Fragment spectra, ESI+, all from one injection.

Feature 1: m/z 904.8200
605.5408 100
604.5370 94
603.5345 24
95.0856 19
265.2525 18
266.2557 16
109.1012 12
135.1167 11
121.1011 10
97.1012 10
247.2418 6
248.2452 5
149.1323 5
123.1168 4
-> Fragments with one fitting formula: 135.1167 C10H15+, 121.1011 C9H13+, 109.1012 C8H13+, 97.1012 C7H13+, 95.0856 C7H11+. tR 4288 s.

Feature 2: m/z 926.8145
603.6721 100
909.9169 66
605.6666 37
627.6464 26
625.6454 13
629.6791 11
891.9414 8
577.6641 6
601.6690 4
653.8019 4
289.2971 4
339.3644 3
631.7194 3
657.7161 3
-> Ion formula C59H108NO6+; adduct and structure open. Class: Glycerolipids. This scan alone may not settle the call. Estimated probability 0.98. tR 4292 s.
Assigned peaks: 577.6641 = C41H85+; 601.6690 = C43H85+; 625.6454 = C41H85O3+; 627.6464 = C44H83O+

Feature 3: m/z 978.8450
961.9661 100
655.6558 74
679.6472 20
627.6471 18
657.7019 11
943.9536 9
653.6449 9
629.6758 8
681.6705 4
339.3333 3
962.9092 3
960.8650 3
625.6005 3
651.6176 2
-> Ion formula probably C63H112NO6+. Estimated probability 0.75. tR 4298 s.
Assigned peaks: 627.6471 = C44H83O+; 653.6449 = C42H85O4+; 655.6558 = C42H87O4+

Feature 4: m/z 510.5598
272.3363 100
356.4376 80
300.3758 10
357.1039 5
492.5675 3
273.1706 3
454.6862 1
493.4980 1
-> Ion formula C34H72NO+; adduct and structure open. This scan alone may not settle the call. Much of the strong signal is not assigned to this ion. tR 4299 s.

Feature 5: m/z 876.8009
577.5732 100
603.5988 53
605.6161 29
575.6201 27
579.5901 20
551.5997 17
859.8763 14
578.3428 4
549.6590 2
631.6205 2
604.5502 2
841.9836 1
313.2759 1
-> Ion formula C55H106NO6+; adduct and structure open. This scan alone may not settle the call. tR 4304 s.

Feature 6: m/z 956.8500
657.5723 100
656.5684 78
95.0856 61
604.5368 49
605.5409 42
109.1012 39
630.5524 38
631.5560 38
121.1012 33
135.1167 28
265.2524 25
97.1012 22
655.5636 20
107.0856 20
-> Ion formula probably C61H112NO6+. What was isolated is the M+2 isotope of that ion. Estimated probability 0.67. tR 4305 s.

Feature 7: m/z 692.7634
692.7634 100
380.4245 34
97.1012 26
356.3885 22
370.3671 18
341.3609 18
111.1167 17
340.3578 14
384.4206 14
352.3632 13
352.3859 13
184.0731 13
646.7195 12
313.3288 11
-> Neutral losses: C2H6O to 646.7195. Fragments with one fitting formula: 111.1167 C8H15+, 97.1012 C7H13+. Formula candidates: C47H98NO+ (score 0.45, explains 62%). tR 4309 s.

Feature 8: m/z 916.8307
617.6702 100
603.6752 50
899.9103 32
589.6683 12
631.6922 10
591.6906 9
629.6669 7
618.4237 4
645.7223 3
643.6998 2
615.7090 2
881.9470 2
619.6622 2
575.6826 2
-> Ion formula C58H110NO6+; adduct and structure open. This scan alone may not settle the call. tR 4311 s.

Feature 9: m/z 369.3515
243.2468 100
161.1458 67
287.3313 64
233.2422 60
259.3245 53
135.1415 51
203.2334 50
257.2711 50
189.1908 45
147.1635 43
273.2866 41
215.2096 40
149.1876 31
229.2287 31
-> Ion formula C27H45+; adduct and structure open. This scan alone may not settle the call. Much of the strong signal is not assigned to this ion. tR 4316 s.

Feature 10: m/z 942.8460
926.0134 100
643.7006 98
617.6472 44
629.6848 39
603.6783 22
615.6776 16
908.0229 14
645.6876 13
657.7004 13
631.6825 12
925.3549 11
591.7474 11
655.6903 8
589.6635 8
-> Ion formula probably C60H112NO6+. Class: Glycerolipids. Estimated probability 0.80. tR 4320 s.
Assigned peaks: 589.6635 = C42H85+; 603.6783 = C43H87+; 615.6776 = C44H87+; 645.6876 = C45H89O+

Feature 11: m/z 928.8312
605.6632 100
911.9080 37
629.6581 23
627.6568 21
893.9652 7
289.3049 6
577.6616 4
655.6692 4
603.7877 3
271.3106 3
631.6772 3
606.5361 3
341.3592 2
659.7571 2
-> Ion formula probably C59H110NO6+. tR 4321 s.
Assigned peaks: 577.6616 = C41H85+; 605.6632 = C42H85O+; 629.6581 = C44H85O+

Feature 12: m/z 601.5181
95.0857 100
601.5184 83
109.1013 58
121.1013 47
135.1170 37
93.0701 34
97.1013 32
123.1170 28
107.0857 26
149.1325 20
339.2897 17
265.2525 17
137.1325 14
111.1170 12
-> Likely formula C39H70O5 ([M+H-H2O]+, ion C39H69O4+). Estimated probability 0.83. tR 4321 s.
Assigned peaks: 93.0701 = C7H9+; 95.0857 = C7H11+; 97.1013 = C7H13+; 107.0857 = C8H11+; 109.1013 = C8H13+; 111.1170 = C8H15+; 121.1013 = C9H13+; 123.1170 = C9H15+; 135.1170 = C10H15+; 137.1325 = C10H17+; 149.1325 = C11H17+; 265.2525 = C18H33O+; 339.2897 = C21H39O3+; 601.5184 = precursor

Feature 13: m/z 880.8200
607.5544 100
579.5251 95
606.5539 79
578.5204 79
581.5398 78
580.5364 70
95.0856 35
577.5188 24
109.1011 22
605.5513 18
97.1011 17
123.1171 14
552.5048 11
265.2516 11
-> Fragments with one fitting formula: 123.1171 C9H15+, 109.1011 C8H13+, 97.1011 C7H13+, 95.0856 C7H11+. tR 4324 s.

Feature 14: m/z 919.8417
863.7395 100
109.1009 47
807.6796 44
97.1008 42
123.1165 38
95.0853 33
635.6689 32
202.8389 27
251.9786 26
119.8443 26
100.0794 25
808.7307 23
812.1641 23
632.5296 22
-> Ion formula probably C57H111N2O6+. This ion alone may not settle the call. tR 4329 s.

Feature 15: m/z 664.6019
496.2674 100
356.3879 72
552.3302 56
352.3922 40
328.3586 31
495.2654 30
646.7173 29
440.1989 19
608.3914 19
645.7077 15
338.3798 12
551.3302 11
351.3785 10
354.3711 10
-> Ion formula probably C45H78NO2+. This scan alone may not settle the call. tR 4332 s.

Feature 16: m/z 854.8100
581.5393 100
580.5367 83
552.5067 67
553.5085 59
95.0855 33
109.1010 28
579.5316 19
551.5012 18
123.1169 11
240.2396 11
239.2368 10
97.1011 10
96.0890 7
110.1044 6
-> Fragments with one fitting formula: 123.1169 C9H15+, 109.1010 C8H13+, 97.1011 C7H13+, 95.0855 C7H11+. tR 4332 s.

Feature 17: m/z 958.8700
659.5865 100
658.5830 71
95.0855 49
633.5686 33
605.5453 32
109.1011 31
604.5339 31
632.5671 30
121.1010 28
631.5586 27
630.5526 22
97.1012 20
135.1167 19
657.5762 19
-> Fragments with one fitting formula: 135.1167 C10H15+, 121.1010 C9H13+, 109.1011 C8H13+, 97.1012 C7H13+, 95.0855 C7H11+. tR 4335 s.

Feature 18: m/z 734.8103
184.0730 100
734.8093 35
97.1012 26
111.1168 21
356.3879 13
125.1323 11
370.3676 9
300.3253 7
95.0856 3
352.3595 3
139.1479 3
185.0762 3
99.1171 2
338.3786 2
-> Fragments with one fitting formula: 125.1323 C9H17+, 111.1168 C8H15+, 97.1012 C7H13+. tR 4339 s.

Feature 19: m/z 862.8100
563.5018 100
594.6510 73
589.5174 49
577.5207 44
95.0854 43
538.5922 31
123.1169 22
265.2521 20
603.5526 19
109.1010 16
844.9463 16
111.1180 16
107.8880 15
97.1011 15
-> Fragments with one fitting formula: 123.1169 C9H15+, 111.1180 C8H15+, 109.1010 C8H13+, 97.1011 C7H13+, 95.0854 C7H11+. tR 4341 s.

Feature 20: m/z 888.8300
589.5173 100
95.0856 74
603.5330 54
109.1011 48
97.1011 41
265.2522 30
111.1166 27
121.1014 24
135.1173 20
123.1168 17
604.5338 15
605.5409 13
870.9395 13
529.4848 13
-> Ion formula probably C57H110NO5+. tR 4342 s.
Assigned peaks: 95.0856 = C7H11+; 97.1011 = C7H13+; 109.1011 = C8H13+; 111.1166 = C8H15+; 121.1014 = C9H13+; 123.1168 = C9H15+; 135.1173 = C10H15+; 265.2522 = C18H33O+; 529.4848 = C32H65O5+; 589.5173 = C38H69O4+; 603.5330 = C39H71O4+; 605.5409 = C38H71NO4+•

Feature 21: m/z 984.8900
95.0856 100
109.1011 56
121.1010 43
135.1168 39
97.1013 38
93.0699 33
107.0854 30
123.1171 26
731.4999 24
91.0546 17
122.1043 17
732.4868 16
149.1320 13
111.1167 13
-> Ion formula probably C63H118NO6+. tR 4344 s.
Assigned peaks: 91.0546 = C7H7+; 93.0699 = C7H9+; 95.0856 = C7H11+; 97.1013 = C7H13+; 107.0854 = C8H11+; 109.1011 = C8H13+; 111.1167 = C8H15+; 121.1010 = C9H13+; 123.1171 = C9H15+; 135.1168 = C10H15+; 149.1320 = C11H17+

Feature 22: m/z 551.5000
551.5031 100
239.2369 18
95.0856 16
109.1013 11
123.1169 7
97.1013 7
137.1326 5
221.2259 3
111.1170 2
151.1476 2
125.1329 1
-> Ion formula C35H67O4+; adduct and structure open. Class: Glycerolipids. Estimated probability 1.00. tR 4348 s.
Assigned peaks: 95.0856 = C7H11+; 97.1013 = C7H13+; 109.1013 = C8H13+; 111.1170 = C8H15+; 123.1169 = C9H15+; 125.1329 = C9H17+; 137.1326 = C10H17+; 151.1476 = C11H19+; 221.2259 = C16H29+; 239.2369 = C16H31O+; 551.5031 = precursor

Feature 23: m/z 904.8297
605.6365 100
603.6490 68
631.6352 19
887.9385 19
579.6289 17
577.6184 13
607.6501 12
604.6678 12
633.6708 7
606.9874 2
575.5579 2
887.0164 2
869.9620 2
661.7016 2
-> Ion formula probably C57H110NO6+. tR 4350 s.

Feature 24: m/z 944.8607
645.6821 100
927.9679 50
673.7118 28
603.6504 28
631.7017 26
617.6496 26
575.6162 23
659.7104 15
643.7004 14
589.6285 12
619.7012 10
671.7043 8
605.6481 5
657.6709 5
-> Ion formula probably C60H114NO6+. Estimated probability 0.80. tR 4351 s.
Assigned peaks: 575.6162 = C40H79O+; 589.6285 = C41H81O+; 659.7104 = C46H91O+; 671.7043 = C47H91O+

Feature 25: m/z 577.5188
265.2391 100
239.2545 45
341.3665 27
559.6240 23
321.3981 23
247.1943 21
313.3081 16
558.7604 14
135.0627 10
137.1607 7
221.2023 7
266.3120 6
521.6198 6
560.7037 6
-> Ion formula C37H69O4+; adduct and structure open. This scan alone may not settle the call. tR 4353 s.

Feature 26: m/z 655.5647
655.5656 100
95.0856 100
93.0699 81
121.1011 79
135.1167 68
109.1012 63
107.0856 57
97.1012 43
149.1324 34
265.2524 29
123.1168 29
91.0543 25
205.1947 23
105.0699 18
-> Likely formula C43H76O5 ([M+H-H2O]+, ion C43H75O4+). Estimated probability 0.75. tR 4362 s.
Assigned peaks: 91.0543 = C7H7+; 93.0699 = C7H9+; 95.0856 = C7H11+; 97.1012 = C7H13+; 105.0699 = C8H9+; 107.0856 = C8H11+; 109.1012 = C8H13+; 121.1011 = C9H13+; 123.1168 = C9H15+; 135.1167 = C10H15+; 149.1324 = C11H17+; 205.1947 = C15H25+; 265.2524 = C18H33O+; 655.5656 = precursor

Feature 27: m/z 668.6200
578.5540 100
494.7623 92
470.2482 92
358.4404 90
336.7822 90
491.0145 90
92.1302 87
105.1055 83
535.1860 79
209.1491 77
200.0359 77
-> Ion formula probably C41H82NO5+. tR 4364 s.

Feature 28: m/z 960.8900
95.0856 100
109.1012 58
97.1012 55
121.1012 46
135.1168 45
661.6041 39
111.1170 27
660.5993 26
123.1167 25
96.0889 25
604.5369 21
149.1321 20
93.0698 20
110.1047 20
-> Fragments with one fitting formula: 149.1321 C11H17+, 135.1168 C10H15+, 123.1167 C9H15+, 121.1012 C9H13+, 111.1170 C8H15+, 109.1012 C8H13+, 97.1012 C7H13+, 95.0856 C7H11+, 93.0698 C7H9+. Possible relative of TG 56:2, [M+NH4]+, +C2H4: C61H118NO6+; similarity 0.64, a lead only. tR 4365 s.

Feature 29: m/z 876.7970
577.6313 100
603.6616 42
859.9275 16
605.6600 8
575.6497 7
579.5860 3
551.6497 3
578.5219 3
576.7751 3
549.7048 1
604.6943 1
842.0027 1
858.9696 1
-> Ion formula probably C55H106NO6+. tR 4367 s.
Assigned peaks: 575.6497 = C41H83+; 577.6313 = C40H81O+; 605.6600 = C42H85O+

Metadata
Organism or sample type: Homo sapiens
Instrument: LTQ Orbitrap Velos
This injection: material: primary human airway epithelial cells; extract: MPLEx chloroform/methanol, organic phase; time: 36 h; method: lipidomics, positive mode, LTQ Orbitrap Velos, HSS T3 column; treatment: mock infection
Data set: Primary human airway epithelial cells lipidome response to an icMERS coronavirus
